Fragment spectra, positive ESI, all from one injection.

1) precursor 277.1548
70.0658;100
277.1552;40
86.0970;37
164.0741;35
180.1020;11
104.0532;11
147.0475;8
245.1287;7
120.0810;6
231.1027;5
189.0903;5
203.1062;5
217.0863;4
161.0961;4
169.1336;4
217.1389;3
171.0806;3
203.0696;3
[M+H]+ of C15H20N2O3; a weak lead is COC(=O)C(Cc1ccccc1)NC(=O)C1CCCN1 or something close to it. Estimated probability 0.51. It comes off at 4.3 min.
Peak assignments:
- 70.0658 = C4H8N+
- 86.0970 = C5H12N+
- 120.0810 = C8H10N+
- 180.1020 = C10H14NO2+ loss of C5H7NO
- 217.0863 = C13H13O3+ loss of C2H8N2
- 231.1027 = C14H15O3+ loss of CH6N2
- 245.1287 = C14H17N2O2+ loss of CH4O
- 277.1552 = precursor
Chance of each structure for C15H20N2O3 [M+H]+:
- COC(=O)C(Cc1ccccc1)NC(=O)C1CCCN1: 37%
- something else: 63%

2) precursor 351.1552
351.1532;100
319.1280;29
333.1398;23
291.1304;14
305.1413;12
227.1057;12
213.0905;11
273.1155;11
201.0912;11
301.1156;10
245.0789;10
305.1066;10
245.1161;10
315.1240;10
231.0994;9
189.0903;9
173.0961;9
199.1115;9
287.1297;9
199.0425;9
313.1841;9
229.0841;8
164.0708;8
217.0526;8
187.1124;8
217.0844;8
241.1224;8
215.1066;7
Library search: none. Formula: undetermined. Fragments with one fitting formula: 173.0961 C12H13O+. It comes off at 4.3 min.

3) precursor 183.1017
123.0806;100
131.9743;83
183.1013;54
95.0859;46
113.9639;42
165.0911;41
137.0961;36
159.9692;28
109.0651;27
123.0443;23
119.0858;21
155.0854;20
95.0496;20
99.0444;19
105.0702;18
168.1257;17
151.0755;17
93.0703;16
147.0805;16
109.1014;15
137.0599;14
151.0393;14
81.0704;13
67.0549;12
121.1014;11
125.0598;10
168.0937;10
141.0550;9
Ion C10H15O3+, likely [M+H]+ of C10H14O3; structure open. Estimated probability 0.76. It comes off at 4.4 min.
Peak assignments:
- 67.0549 = C5H7+
- 81.0704 = C6H9+
- 93.0703 = C7H9+ loss of C3H6O3
- 95.0496 = C6H7O+ loss of C4H8O2
- 95.0859 = C7H11+ loss of C3H4O3
- 99.0444 = C5H7O2+ loss of C5H8O
- 105.0702 = C8H9+ loss of C2H6O3
- 109.0651 = C7H9O+ loss of C3H6O2
- 109.1014 = C8H13+ loss of C2H2O3
- 119.0858 = C9H11+ loss of CH2O2 + H2O
- 121.1014 = C9H13+ loss of CH2O3
- 123.0443 = C7H7O2+ loss of C3H8O
- 123.0806 = C8H11O+ loss of C2H4O2
- 125.0598 = C7H9O2+ loss of C3H6O
- 137.0599 = C8H9O2+ loss of C2H6O
- 137.0961 = C9H13O+ loss of CH2O2
- 141.0550 = C7H9O3+ loss of C3H6
- 147.0805 = C10H11O+ loss of 2 H2O
- 151.0755 = C9H11O2+ loss of CH4O
- 165.0911 = C10H13O2+ loss of H2O
- 183.1013 = precursor

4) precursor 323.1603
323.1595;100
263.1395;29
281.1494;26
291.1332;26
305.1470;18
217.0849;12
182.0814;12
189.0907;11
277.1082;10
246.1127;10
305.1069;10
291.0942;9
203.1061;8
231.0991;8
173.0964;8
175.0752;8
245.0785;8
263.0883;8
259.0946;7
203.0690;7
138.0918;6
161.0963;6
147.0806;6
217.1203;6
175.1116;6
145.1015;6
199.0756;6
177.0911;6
Ion formula probably C16H23N2O5+. It comes off at 4.5 min.

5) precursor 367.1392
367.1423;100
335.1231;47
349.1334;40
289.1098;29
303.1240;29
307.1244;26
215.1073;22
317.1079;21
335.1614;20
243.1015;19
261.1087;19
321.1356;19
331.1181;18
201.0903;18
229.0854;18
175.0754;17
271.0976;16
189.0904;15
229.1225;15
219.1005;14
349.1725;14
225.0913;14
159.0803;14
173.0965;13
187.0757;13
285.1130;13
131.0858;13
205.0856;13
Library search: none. Formula: undetermined. Losses from the precursor: 2 H2O to 331.1181, CH2O2 to 321.1356, CH2O2 + H2O to 303.1240, C6H12O6 to 187.0757. Fragments with one fitting formula: 131.0858 C10H11+. It comes off at 4.5 min.

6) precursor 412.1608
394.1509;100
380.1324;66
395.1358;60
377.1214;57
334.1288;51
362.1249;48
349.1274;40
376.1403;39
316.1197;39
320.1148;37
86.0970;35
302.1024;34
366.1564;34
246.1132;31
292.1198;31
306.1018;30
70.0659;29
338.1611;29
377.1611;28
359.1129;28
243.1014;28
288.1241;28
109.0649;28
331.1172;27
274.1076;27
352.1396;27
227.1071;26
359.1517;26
Ion formula probably C19H26NO9+. Estimated probability 0.77. It comes off at 4.5 min.
Peak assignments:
- 70.0659 = C4H8N+
- 86.0970 = C5H12N+
- 109.0649 = C7H9O+
- 227.1071 = C15H15O2+
- 243.1014 = C15H15O3+
- 246.1132 = C14H16NO3+
- 274.1076 = C15H16NO4+
- 288.1241 = C16H18NO4+
- 292.1198 = C15H18NO5+
- 302.1024 = C16H16NO5+
- 316.1197 = C17H18NO5+ loss of C2H8O4
- 320.1148 = C16H18NO6+ loss of C3H8O3
- 334.1288 = C17H20NO6+ loss of C2H6O3
- 338.1611 = C17H24NO6+ loss of C2H2O3
- 352.1396 = C17H22NO7+ loss of C2H4O2
- 359.1129 = C19H19O7+ loss of 2 H2O + NH3
- 362.1249 = C18H20NO7+ loss of CH6O2
- 366.1564 = C18H24NO7+ loss of CH2O2
- 376.1403 = C19H22NO7+ loss of 2 H2O
- 394.1509 = C19H24NO8+ loss of H2O
- 395.1358 = C19H23O9+ loss of NH3

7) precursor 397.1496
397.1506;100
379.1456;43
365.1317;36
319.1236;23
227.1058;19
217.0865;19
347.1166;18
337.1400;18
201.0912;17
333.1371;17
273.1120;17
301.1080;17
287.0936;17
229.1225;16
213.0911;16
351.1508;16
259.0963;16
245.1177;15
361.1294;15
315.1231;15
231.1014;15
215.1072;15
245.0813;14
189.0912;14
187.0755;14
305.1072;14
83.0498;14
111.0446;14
Ion C19H25O9+, likely [M+H]+ of C19H24O9; structure open. Estimated probability 0.75. It comes off at 4.5 min.
Peak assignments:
- 83.0498 = C5H7O+
- 111.0446 = C6H7O2+
- 187.0755 = C12H11O2+
- 189.0912 = C12H13O2+
- 201.0912 = C13H13O2+
- 213.0911 = C14H13O2+
- 215.1072 = C14H15O2+
- 217.0865 = C13H13O3+
- 229.1225 = C15H17O2+
- 231.1014 = C14H15O3+
- 245.0813 = C14H13O4+
- 245.1177 = C15H17O3+
- 259.0963 = C15H15O4+
- 273.1120 = C16H17O4+
- 301.1080 = C17H17O5+ loss of C2H8O4
- 315.1231 = C18H19O5+ loss of CH6O4
- 361.1294 = C19H21O7+ loss of 2 H2O
- 397.1506 = precursor
Chance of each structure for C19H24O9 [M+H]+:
- Hirsutolide, CC(=O)OCC1=C2C(=CC3(C)CCC(O)(O3)C(C)(O)CC2OC(C)=O)OC1=O: 29%
- CC(=O)OCC12C(C=C(C)C(=O)C1O)OC1C(O)C(OC(C)=O)C2(C)C12CO2: 13%
- 8-C-Glucosyl-(R)-aloesol, Cc1cc(O)c(C2OC(CO)C(O)C(O)C2O)c2oc(CC(C)O)cc(=O)c12: 4%
- Cc1cc(O)c(C2OC(O)C(O)C(O)C2CO)c2oc(CC(C)O)cc(=O)c12: 3%
- something else: 51%

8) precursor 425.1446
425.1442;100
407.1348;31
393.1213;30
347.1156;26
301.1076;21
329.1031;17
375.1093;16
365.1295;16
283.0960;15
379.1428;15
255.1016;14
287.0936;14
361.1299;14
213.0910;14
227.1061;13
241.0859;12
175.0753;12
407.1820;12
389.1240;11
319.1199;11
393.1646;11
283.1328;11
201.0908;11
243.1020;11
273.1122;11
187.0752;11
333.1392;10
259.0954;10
Ion C20H25O10+, likely [M+H]+ of C20H24O10; structure open. Estimated probability 0.83. It comes off at 4.5 min.
Peak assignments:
- 175.0753 = C11H11O2+
- 187.0752 = C12H11O2+
- 201.0908 = C13H13O2+
- 213.0910 = C14H13O2+
- 241.0859 = C15H13O3+
- 243.1020 = C15H15O3+
- 255.1016 = C16H15O3+
- 273.1122 = C16H17O4+
- 283.1328 = C18H19O3+
- 301.1076 = C17H17O5+
- 329.1031 = C18H17O6+ loss of C2H8O4
- 361.1299 = C19H21O7+ loss of CH2O2 + H2O
- 375.1093 = C19H19O8+ loss of CH6O2
- 389.1240 = C20H21O8+ loss of 2 H2O
- 407.1348 = C20H23O9+ loss of H2O
- 425.1442 = precursor

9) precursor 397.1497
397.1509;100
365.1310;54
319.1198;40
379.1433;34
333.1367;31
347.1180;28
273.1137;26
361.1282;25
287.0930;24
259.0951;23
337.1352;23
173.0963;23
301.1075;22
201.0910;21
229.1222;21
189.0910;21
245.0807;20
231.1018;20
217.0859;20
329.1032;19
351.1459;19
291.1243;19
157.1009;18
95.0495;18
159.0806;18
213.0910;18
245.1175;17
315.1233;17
Ion C19H25O9+, likely [M+H]+ of C19H24O9; structure open. Estimated probability 0.94. It comes off at 4.6 min.
Peak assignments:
- 95.0495 = C6H7O+
- 157.1009 = C12H13+
- 159.0806 = C11H11O+
- 173.0963 = C12H13O+
- 189.0910 = C12H13O2+
- 201.0910 = C13H13O2+
- 213.0910 = C14H13O2+
- 217.0859 = C13H13O3+
- 229.1222 = C15H17O2+
- 231.1018 = C14H15O3+
- 245.0807 = C14H13O4+
- 245.1175 = C15H17O3+
- 273.1137 = C16H17O4+
- 287.0930 = C16H15O5+
- 291.1243 = C16H19O5+
- 301.1075 = C17H17O5+ loss of C2H8O4
- 315.1233 = C18H19O5+ loss of CH6O4
- 329.1032 = C18H17O6+ loss of CH8O3
- 351.1459 = C18H23O7+ loss of CH2O2
- 361.1282 = C19H21O7+ loss of 2 H2O
- 397.1509 = precursor

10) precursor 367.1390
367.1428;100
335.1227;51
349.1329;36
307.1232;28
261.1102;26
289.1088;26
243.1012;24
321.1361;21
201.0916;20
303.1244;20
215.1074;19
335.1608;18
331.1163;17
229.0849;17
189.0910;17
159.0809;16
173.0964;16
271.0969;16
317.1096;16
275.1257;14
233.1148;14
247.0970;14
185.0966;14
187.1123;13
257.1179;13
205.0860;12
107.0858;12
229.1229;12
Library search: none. Formula: undetermined. Losses from the precursor: CH2O2 + H2O to 303.1244, C6H10O5 to 205.0860. Fragments with one fitting formula: 107.0858 C8H11+. It comes off at 4.6 min.

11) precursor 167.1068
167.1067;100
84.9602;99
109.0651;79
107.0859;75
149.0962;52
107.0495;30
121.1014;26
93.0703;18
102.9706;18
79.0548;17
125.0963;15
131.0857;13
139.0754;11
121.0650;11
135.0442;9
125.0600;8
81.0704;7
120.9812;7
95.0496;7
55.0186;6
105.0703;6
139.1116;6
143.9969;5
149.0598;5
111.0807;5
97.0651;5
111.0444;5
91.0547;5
The ion is C10H15O2+. Estimated probability 1.00. It comes off at 4.7 min.
Peak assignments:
- 55.0186 = C3H3O+
- 79.0548 = C6H7+ loss of C4H8O2
- 81.0704 = C6H9+ loss of C4H6O2
- 91.0547 = C7H7+ loss of C3H8O2
- 93.0703 = C7H9+ loss of C3H6O2
- 95.0496 = C6H7O+ loss of C4H8O
- 97.0651 = C6H9O+ loss of C4H6O
- 105.0703 = C8H9+ loss of C2H6O2
- 107.0495 = C7H7O+ loss of C3H8O
- 107.0859 = C8H11+ loss of C2H4O2
- 109.0651 = C7H9O+ loss of C3H6O
- 111.0444 = C6H7O2+ loss of C4H8
- 111.0807 = C7H11O+ loss of C3H4O
- 121.0650 = C8H9O+ loss of C2H6O
- 121.1014 = C9H13+ loss of CH2O2
- 125.0600 = C7H9O2+ loss of C3H6
- 125.0963 = C8H13O+ loss of C2H2O
- 131.0857 = C10H11+ loss of 2 H2O
- 139.0754 = C8H11O2+ loss of C2H4
- 139.1116 = C9H15O+ loss of CO
- 149.0962 = C10H13O+ loss of H2O
- 167.1067 = precursor

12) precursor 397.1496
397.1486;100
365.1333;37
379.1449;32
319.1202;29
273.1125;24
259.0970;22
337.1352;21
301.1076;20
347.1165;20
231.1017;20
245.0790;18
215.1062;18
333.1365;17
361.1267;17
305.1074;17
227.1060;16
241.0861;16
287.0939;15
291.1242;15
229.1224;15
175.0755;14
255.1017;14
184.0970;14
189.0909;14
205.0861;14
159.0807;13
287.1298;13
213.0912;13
Ion C19H25O9+, likely [M+H]+ of C19H24O9; structure open. This scan alone may not settle the call. Estimated probability 0.91. It comes off at 4.7 min.
Peak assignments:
- 159.0807 = C11H11O+
- 175.0755 = C11H11O2+
- 189.0909 = C12H13O2+
- 205.0861 = C12H13O3+
- 213.0912 = C14H13O2+
- 229.1224 = C15H17O2+
- 231.1017 = C14H15O3+
- 255.1017 = C16H15O3+
- 259.0970 = C15H15O4+
- 273.1125 = C16H17O4+
- 291.1242 = C16H19O5+
- 301.1076 = C17H17O5+ loss of C2H8O4
- 397.1486 = precursor

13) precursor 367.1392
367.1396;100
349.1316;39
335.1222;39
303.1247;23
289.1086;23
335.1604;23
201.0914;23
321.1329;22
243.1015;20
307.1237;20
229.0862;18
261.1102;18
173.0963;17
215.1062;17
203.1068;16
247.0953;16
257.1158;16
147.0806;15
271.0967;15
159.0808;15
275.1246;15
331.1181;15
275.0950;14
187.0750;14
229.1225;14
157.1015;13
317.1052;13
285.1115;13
Ion C18H23O8+, likely [M+H]+ of C18H22O8; structure open. Estimated probability 0.96. It comes off at 4.7 min.
Peak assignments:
- 147.0806 = C10H11O+
- 157.1015 = C12H13+
- 159.0808 = C11H11O+
- 173.0963 = C12H13O+
- 187.0750 = C12H11O2+
- 201.0914 = C13H13O2+
- 203.1068 = C13H15O2+
- 229.0862 = C14H13O3+
- 229.1225 = C15H17O2+
- 243.1015 = C15H15O3+
- 271.0967 = C16H15O4+ loss of C2H8O4
- 289.1086 = C16H17O5+ loss of C2H6O3
- 331.1181 = C18H19O6+ loss of 2 H2O
- 367.1396 = precursor

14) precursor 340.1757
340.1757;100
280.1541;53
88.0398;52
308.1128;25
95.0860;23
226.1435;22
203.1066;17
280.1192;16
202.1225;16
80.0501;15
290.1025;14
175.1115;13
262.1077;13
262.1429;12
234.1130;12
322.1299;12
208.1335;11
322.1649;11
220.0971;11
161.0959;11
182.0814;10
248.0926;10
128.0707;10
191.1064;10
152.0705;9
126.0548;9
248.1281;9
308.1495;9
Ion C17H26NO6+, likely [M+H]+ of C17H25NO6; structure open. Likely class: Carboxylic acids and derivatives. Estimated probability 0.80. It comes off at 4.7 min.
Peak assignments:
- 80.0501 = C5H6N+
- 88.0398 = C3H6NO2+
- 95.0860 = C7H11+
- 126.0548 = C6H8NO2+
- 128.0707 = C6H10NO2+
- 152.0705 = C8H10NO2+
- 161.0959 = C11H13O+
- 175.1115 = C12H15O+
- 182.0814 = C9H12NO3+
- 191.1064 = C12H15O2+
- 202.1225 = C13H16NO+
- 203.1066 = C13H15O2+
- 208.1335 = C12H18NO2+
- 220.0971 = C12H14NO3+
- 226.1435 = C12H20NO3+
- 234.1130 = C13H16NO3+
- 248.1281 = C14H18NO3+ loss of C3H8O3
- 262.1077 = C14H16NO4+ loss of C3H10O2
- 280.1192 = C14H18NO5+ loss of C3H8O
- 308.1495 = C16H22NO5+ loss of CH4O
- 322.1649 = C17H24NO5+ loss of H2O
- 340.1757 = precursor

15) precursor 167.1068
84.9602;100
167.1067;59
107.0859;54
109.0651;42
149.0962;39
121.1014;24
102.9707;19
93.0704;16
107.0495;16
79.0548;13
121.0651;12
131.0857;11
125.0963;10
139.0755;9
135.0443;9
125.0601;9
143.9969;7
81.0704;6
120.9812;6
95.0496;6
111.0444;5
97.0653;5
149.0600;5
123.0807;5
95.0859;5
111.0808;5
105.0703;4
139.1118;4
The ion is C10H15O2+. Estimated probability 1.00. It comes off at 4.8 min.
Peak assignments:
- 79.0548 = C6H7+ loss of C4H8O2
- 81.0704 = C6H9+ loss of C4H6O2
- 93.0704 = C7H9+ loss of C3H6O2
- 95.0496 = C6H7O+ loss of C4H8O
- 95.0859 = C7H11+ loss of C3H4O2
- 97.0653 = C6H9O+ loss of C4H6O
- 105.0703 = C8H9+ loss of C2H6O2
- 107.0495 = C7H7O+ loss of C3H8O
- 107.0859 = C8H11+ loss of C2H4O2
- 109.0651 = C7H9O+ loss of C3H6O
- 111.0444 = C6H7O2+ loss of C4H8
- 111.0808 = C7H11O+ loss of C3H4O
- 121.0651 = C8H9O+ loss of C2H6O
- 121.1014 = C9H13+ loss of CH2O2
- 123.0807 = C8H11O+ loss of C2H4O
- 125.0601 = C7H9O2+ loss of C3H6
- 125.0963 = C8H13O+ loss of C2H2O
- 131.0857 = C10H11+ loss of 2 H2O
- 139.0755 = C8H11O2+ loss of C2H4
- 139.1118 = C9H15O+ loss of CO
- 149.0962 = C10H13O+ loss of H2O
- 167.1067 = precursor

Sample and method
Source given for the study: dissolved organic matter
Instrument: Q Exactive Plus
Preparation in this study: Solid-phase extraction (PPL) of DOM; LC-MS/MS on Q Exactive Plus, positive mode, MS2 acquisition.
Material: dissolved organic matter, PPL extract
Study: NIOZ data for DOM interlaboratory study
